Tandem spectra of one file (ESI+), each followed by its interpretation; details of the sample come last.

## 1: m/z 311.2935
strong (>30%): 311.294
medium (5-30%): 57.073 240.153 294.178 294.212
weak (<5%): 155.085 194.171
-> Tentative composition C20H39O2+. This scan alone may not settle the call. Elutes at 4.0 min.

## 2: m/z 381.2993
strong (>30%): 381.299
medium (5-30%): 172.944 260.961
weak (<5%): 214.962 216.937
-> Tentative composition C21H42NaO4+. This ion alone may not settle the call. Elutes at 3.6 min.

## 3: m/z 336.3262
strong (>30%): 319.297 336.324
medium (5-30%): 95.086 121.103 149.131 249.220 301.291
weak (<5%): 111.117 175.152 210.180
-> Neutral losses: H2O + NH3 to 301.291. By mass alone: 111.117 C8H15+, 95.086 C7H11+. Elutes at 3.9 min.

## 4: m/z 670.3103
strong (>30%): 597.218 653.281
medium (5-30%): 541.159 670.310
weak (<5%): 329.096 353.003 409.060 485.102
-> Formula candidates: C32H48NO14+ 0.21. Elutes at 3.7 min.

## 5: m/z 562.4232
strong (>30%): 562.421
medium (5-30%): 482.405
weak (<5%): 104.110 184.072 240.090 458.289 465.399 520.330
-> Tentative composition C30H61NO6P+. Elutes at 3.8 min.

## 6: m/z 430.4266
strong (>30%): 377.380 [C26H49O+ (loss of 2 H2O + NH3)] 395.387 [C26H51O2+ (loss of H2O + NH3)]
medium (5-30%): 139.110 163.143 167.143 [C11H19O+] 269.243 279.266 297.283 311.292 359.373
-> Tentative composition C26H56NO3+. This scan alone may not settle the call. Elutes at 3.7 min.

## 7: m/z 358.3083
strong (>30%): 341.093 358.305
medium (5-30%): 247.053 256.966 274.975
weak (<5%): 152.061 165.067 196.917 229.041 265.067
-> Tentative composition C22H41NNaO+. This ion alone may not settle the call. Much of the strong signal is not assigned to this ion. Elutes at 3.9 min.

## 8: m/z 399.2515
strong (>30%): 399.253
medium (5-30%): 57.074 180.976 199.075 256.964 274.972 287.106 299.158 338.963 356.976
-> Tentative composition C18H40O7P+. This scan alone may not settle the call. Elutes at 3.6 min.

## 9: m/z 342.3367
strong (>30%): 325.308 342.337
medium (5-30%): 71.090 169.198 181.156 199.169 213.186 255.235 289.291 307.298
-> Composition C21H44NO2+; not identified further. This scan alone may not settle the call. Elutes at 4.1 min.

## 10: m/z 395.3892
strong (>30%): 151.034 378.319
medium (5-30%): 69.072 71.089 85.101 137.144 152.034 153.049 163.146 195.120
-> By mass alone: 85.101 C6H13+. Elutes at 3.8 min.

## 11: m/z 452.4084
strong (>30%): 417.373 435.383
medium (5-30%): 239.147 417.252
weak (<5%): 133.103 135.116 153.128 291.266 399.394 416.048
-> Formula candidates: C28H54NO3+ 0.89. If C28H54NO3+: main product ions: 435.383 C28H51O3+, 417.373 C28H49O2+. Neutral losses: NH3 to 435.383, H2O + NH3 to 417.373. Elutes at 4.0 min.

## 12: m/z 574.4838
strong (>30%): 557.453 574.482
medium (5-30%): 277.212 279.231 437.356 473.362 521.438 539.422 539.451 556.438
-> Composition C36H64NO4+; not identified further. This scan alone may not settle the call. Elutes at 3.5 min.

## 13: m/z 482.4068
strong (>30%): 283.177 [C12H27O7+ (loss of C13H29N)] 482.409 [C25H56NO7+ (precursor)]
medium (5-30%): 89.061 133.084 177.112 419.353 447.376 465.381 [C25H53O7+ (loss of NH3)]
weak (<5%): 419.402 441.341
-> Likely formula C25H52O7 ([M+NH4]+, ion C25H56NO7+). This scan alone may not settle the call. Elutes at 3.6 min.
Possible structures for C25H52O7 [M+NH4]+ (probability): CCCCCCCCCCCCCOCCOCCOCCOCCOCCOCCO 21%; CCCCCCCCCCCC(C)OCCOCCOCCOCCOCCOCCO (in silico) 7%; something else 72%

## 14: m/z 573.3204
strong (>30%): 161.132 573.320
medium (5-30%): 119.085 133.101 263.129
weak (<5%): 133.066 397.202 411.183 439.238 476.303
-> By mass alone: 133.101 C10H13+, 119.085 C9H11+. Elutes at 3.9 min.

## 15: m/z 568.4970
strong (>30%): 279.232 [C18H31O2+] 515.447 [C34H59O3+ (loss of 2 H2O + NH3)] 533.457 [C34H61O4+ (loss of H2O + NH3)] 551.468 [C34H63O5+ (loss of NH3)]
medium (5-30%): 265.219 415.358 473.436 [C32H57O2+ (loss of C2H9NO3)] 487.455 [C33H59O2+ (loss of CH7NO3)] 497.436 [C34H57O2+ (loss of H9NO3)] 550.372
-> Tentative composition C34H66NO5+. Elutes at 3.5 min.

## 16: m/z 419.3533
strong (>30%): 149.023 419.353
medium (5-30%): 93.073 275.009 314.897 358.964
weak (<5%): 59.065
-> Tentative composition C27H47O3+. This scan alone may not settle the call. Elutes at 3.6 min.

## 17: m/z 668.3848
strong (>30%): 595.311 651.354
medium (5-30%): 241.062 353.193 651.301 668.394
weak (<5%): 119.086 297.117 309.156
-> Unassigned. Elutes at 3.8 min.

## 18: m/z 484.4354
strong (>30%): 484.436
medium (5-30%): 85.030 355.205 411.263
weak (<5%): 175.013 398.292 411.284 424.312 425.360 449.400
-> Tentative composition C29H58NO4+. Elutes at 4.2 min.

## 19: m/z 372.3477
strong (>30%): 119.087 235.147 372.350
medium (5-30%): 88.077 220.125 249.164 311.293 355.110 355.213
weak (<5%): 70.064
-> By mass alone: 119.087 C9H11+, 70.064 C4H8N+. Elutes at 3.7 min.

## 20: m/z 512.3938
strong (>30%): 379.357 [C25H47O2+ (loss of C4H7NO4)] 421.367 [C27H49O3+ (loss of C2H5NO3)] 449.363 [C28H49O4+ (loss of CH5NO2)] 467.372 [C28H51O5+ (loss of CH3NO)] 477.355 495.365 512.398 [C29H54NO6+ (precursor)]
medium (5-30%): 155.071 [C8H11O3+] 323.333 [C22H43O+ (loss of C7H11NO5)] 407.353 [C26H47O3+ (loss of C3H7NO3)]
-> Likely formula C29H50O6 ([M+NH4]+, ion C29H54NO6+). Elutes at 3.9 min.

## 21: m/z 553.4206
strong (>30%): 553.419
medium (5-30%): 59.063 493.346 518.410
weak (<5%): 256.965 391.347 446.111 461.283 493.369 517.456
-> Composition C31H57N2O6+; not identified further. This ion alone may not settle the call. Elutes at 3.9 min.

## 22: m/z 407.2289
strong (>30%): 136.973 [C3H5O2S2+] 164.965 182.979 [C4H7O4S2+] 407.227 [C20H39O4S2+ (precursor)]
medium (5-30%): 78.970 108.981 198.963 295.103 [C12H23O4S2+ (loss of C8H16)]
weak (<5%): 57.074
-> Likely formula C20H38O4S2 ([M+H]+, ion C20H39O4S2+). Elutes at 4.0 min.
Possible structures for C20H38O4S2 [M+H]+ (probability): CCCCC(CC)COC(=O)CSSCC(=O)OCC(CC)CCCC 40%; CC(C)CCCCCOC(=O)CSSCC(=O)OCCCCCC(C)C 6%; octyl 2-[(2-octoxy-2-oxoethyl)disulfanyl]acetate, CCCCCCCCOC(=O)CSSCC(=O)OCCCCCCCC 4%; something else 50%

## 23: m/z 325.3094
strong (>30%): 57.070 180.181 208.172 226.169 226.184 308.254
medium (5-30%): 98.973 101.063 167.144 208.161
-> Tentative composition C21H41O2+. This ion alone may not settle the call. Elutes at 4.1 min.

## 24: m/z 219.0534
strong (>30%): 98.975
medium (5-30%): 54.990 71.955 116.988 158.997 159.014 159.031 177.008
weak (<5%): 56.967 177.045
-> Likely metal adduct ion. Elutes at 3.6 min.

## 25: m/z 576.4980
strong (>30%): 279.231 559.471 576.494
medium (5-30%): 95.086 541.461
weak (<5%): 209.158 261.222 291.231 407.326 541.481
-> Formula candidates: C36H66NO4+ 0.92. Top candidate: [M+NH4]+ of C36H62O4. If C36H66NO4+: fragments: 559.471 C36H63O4+, 541.461 C36H61O3+, 279.231 C18H31O2+, 261.222 C18H29O+, 95.086 C7H11+. Neutral losses: NH3 to 559.471. Elutes at 4.0 min.

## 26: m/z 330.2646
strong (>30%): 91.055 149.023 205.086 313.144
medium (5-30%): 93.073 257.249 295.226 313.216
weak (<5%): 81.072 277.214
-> Composition C18H36NO4+; not identified further. Elutes at 3.6 min.

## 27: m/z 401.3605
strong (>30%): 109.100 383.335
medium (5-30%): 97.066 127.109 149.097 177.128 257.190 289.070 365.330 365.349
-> Tentative composition C24H49O4+. This scan alone may not settle the call. Elutes at 3.7 min.

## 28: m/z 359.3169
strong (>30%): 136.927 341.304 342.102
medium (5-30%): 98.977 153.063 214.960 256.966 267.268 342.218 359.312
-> Composition C21H43O4+; not identified further. This scan alone may not settle the call. Elutes at 3.6 min.

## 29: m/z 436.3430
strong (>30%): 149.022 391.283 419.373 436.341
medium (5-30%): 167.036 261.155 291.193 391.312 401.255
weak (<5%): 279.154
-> Tentative composition C26H46NO4+. This scan alone may not settle the call. Elutes at 3.7 min.

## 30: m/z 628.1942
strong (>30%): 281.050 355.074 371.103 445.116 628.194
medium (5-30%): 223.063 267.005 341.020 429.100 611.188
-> Likely siloxane background ion. Elutes at 3.7 min.

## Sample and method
Source: Homo sapiens
Material: plasma
Clinical group: control
Project: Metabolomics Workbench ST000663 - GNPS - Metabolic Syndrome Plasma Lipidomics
